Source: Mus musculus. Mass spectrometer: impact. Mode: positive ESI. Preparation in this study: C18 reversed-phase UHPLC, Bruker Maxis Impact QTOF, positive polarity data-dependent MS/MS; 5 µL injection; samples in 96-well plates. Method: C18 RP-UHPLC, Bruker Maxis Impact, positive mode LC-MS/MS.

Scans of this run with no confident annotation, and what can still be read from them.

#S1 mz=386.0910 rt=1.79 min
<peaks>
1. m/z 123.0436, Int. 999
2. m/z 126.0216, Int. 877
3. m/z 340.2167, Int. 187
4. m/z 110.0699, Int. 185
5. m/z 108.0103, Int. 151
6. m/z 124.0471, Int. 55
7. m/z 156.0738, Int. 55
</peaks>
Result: Unknown.

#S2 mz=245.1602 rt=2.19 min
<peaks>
1. m/z 85.0399, Int. 999 = C3H5N2O+
2. m/z 141.1001, Int. 178
3. m/z 70.0664, Int. 163
4. m/z 200.1511, Int. 146
5. m/z 120.0799, Int. 132 = C8H10N+
6. m/z 157.1069, Int. 91 = C6H13N4O+
7. m/z 183.1242, Int. 76 = C8H15N4O+
8. m/z 98.0596, Int. 54 = C5H8NO+
9. m/z 112.0850, Int. 53
10. m/z 110.0723, Int. 47
</peaks>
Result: Ion formula probably C10H21N4O3+. The call may need more than this one scan. Estimated probability 0.68.
Candidates for C10H20N4O3 [M+H]+, with the chance of each: C4:0 N-Acyl Arginine, CCCC(=O)NC(CCCNC(=N)N)C(=O)O (in silico): 12% | something else: 88%

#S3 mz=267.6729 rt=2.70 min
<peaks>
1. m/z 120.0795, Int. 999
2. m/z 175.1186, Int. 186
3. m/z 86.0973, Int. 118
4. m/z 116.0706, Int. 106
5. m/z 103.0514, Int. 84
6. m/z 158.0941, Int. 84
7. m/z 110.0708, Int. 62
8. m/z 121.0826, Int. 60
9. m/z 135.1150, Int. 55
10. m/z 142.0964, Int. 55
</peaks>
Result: Unknown.

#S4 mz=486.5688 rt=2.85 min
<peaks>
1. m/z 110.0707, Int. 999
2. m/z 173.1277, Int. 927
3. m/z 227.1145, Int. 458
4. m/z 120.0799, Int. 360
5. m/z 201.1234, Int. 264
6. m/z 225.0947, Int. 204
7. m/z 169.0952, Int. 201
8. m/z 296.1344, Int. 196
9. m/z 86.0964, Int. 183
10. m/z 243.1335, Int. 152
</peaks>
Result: Low-mass fragments fit 120.0799 C8H10N+, 86.0964 C5H12N+. Possible markers: 120.0799 (phenylalanine immonium), 86.0964 (leucine or isoleucine immonium).

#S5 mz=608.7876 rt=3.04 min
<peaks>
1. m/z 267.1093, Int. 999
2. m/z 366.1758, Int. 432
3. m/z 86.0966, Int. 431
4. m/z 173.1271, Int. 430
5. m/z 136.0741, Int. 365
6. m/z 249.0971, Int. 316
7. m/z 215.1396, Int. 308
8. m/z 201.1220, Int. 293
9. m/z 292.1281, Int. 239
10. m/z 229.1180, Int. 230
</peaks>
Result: Low-mass fragments fit 86.0966 C5H12N+. Possible markers: 86.0966 (leucine or isoleucine immonium).

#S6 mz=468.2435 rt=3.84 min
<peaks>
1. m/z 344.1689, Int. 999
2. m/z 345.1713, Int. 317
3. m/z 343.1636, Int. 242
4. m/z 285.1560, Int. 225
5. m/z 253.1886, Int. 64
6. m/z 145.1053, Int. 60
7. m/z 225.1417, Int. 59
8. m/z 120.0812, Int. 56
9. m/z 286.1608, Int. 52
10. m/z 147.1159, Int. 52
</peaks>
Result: Low-mass fragments fit 147.1159 C11H15+, 120.0812 C8H10N+.

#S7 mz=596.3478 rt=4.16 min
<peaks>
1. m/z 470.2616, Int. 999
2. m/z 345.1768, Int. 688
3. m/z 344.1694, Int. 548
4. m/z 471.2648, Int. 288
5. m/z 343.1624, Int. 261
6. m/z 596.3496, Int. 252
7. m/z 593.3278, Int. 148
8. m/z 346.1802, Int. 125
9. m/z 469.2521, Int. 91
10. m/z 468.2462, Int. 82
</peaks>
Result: Unknown.

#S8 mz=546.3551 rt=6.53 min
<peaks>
1. m/z 184.0724, Int. 999 = C5H15NO4P+
2. m/z 546.3544, Int. 261 = C28H53NO7P+ (precursor)
3. m/z 104.1070, Int. 163 = C5H14NO+
4. m/z 124.9992, Int. 72 = C2H6O4P+
5. m/z 459.2375, Int. 58
6. m/z 528.3436, Int. 58 = C28H51NO6P+
7. m/z 339.2915, Int. 56
8. m/z 185.0780, Int. 55
9. m/z 363.2860, Int. 49 = C23H39O3+
10. m/z 86.0966, Int. 42 = C5H12N+
</peaks>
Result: Probably LPC 20:3, C28H52NO7P, as [M+H]+. Estimated probability 0.72.

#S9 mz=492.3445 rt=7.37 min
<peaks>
1. m/z 320.3308, Int. 999 = C22H42N+
2. m/z 321.3355, Int. 339
3. m/z 355.3197, Int. 308 = C22H43O3+
4. m/z 338.3416, Int. 282 = C22H44NO+
5. m/z 155.0097, Int. 221 = C3H8O5P+
6. m/z 341.3067, Int. 142 = C24H39N+•
7. m/z 492.3441, Int. 125 = C25H51NO6P+ (precursor)
8. m/z 474.3326, Int. 78 = C25H49NO5P+
9. m/z 418.3079, Int. 66 = C22H45NO4P+
10. m/z 355.2153, Int. 60
</peaks>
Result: Probably LPE O-20:2, C25H50NO6P, as [M+H]+. Estimated probability 0.85.

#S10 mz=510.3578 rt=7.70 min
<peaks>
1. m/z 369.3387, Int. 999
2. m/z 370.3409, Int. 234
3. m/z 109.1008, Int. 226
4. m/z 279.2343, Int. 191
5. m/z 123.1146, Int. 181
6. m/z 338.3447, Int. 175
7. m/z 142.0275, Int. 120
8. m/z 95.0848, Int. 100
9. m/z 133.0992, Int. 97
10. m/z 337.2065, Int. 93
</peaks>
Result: Ion formula probably C25H53NO7P+.

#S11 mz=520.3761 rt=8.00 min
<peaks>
1. m/z 348.3616, Int. 999 = C24H46N+
2. m/z 366.3737, Int. 319 = C24H48NO+
3. m/z 349.3672, Int. 279
4. m/z 520.3763, Int. 208 = C27H55NO6P+ (precursor)
5. m/z 383.3575, Int. 173
6. m/z 155.0068, Int. 128
7. m/z 446.3464, Int. 81
8. m/z 517.3523, Int. 61
9. m/z 142.0281, Int. 50
10. m/z 502.3625, Int. 50 = C27H53NO5P+
</peaks>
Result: Probably LPE O-22:2, C27H54NO6P, as [M+H]+. Estimated probability 0.86.

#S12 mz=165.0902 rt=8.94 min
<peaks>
1. m/z 122.0717, Int. 999 = C8H10O+•
2. m/z 137.0957, Int. 781 = C9H13O+
3. m/z 107.0488, Int. 717 = C7H7O+
4. m/z 165.0897, Int. 638 = C10H13O2+ (precursor)
5. m/z 121.0643, Int. 391 = C8H9O+
6. m/z 119.0848, Int. 279 = C9H11+
7. m/z 91.0540, Int. 256 = C7H7+
8. m/z 109.1009, Int. 203 = C8H13+
9. m/z 79.0553, Int. 135
10. m/z 104.0619, Int. 108 = C8H8+•
</peaks>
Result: C10H13O2+; most likely C10H12O2 as [M+H]+. No structure assigned. Estimated probability 0.85.

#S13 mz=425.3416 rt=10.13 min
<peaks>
1. m/z 165.0905, Int. 999 = C10H13O2+
2. m/z 205.1218, Int. 229 = C13H17O2+
3. m/z 177.0909, Int. 180 = C11H13O2+
4. m/z 95.0864, Int. 179
5. m/z 109.1002, Int. 155 = C8H13+
6. m/z 137.1326, Int. 154 = C10H17+
7. m/z 191.1057, Int. 145 = C12H15O2+
8. m/z 203.1061, Int. 126 = C13H15O2+
9. m/z 149.0958, Int. 117 = C10H13O+
10. m/z 123.1172, Int. 114 = C9H15+
</peaks>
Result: Tentatively alpha-Tocotrienol, CC(C)=CCCC(C)=CCCC(C)=CCCC1(C)CCc2c(C)c(O)c(C)c(C)c2O1 (C29H44O2, [M+H]+). Likely class: Prenol lipids. Estimated probability 0.62.
Candidates for C29H44O2 [M+H]+, with the chance of each: alpha-Tocotrienol, CC(C)=CCCC(C)=CCCC(C)=CCCC1(C)CCc2c(C)c(O)c(C)c(C)c2O1: 62% | C=CC(=C(C)CCC=C(C)CCCC(C)C)C1(C)CCc2c(C)c(O)c(C)c(C)c2O1: 3% | something else: 35%

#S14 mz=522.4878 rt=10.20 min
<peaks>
1. m/z 250.2519, Int. 999 = C17H32N+
2. m/z 251.2558, Int. 245
3. m/z 238.2506, Int. 232 = C16H32N+
4. m/z 268.2630, Int. 173 = C17H34NO+
5. m/z 269.2622, Int. 50
</peaks>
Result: A weak lead: Cer 33:2;O2, C33H63NO3, [M+H]+. Estimated probability 0.59.

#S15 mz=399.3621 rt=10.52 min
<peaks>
1. m/z 109.0648, Int. 999 = C7H9O+
2. m/z 399.3615, Int. 683 = C28H47O+ (precursor)
3. m/z 97.0652, Int. 543 = C6H9O+
4. m/z 123.0793, Int. 193 = C8H11O+
5. m/z 381.3517, Int. 163 = C28H45+
6. m/z 159.1176, Int. 145
7. m/z 147.1170, Int. 104 = C11H15+
8. m/z 145.1001, Int. 90 = C11H13+
9. m/z 119.0848, Int. 74 = C9H11+
10. m/z 110.0685, Int. 67
</peaks>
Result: Tentatively campest-4-en-3-one, CC(C)C(C)CCC(C)C1CCC2C3CCC4=CC(=O)CCC4(C)C3CCC12C (C28H46O, [M+H]+). Estimated probability 0.68.
Candidates for C28H46O [M+H]+, with the chance of each: campest-4-en-3-one, CC(C)C(C)CCC(C)C1CCC2C3CCC4=CC(=O)CCC4(C)C3CCC12C: 68% | CCC(C)CCCC(C)C1CCC2C3CCC4=CC(=O)CCC4(C)C3CCC12C: 3% | something else: 29%
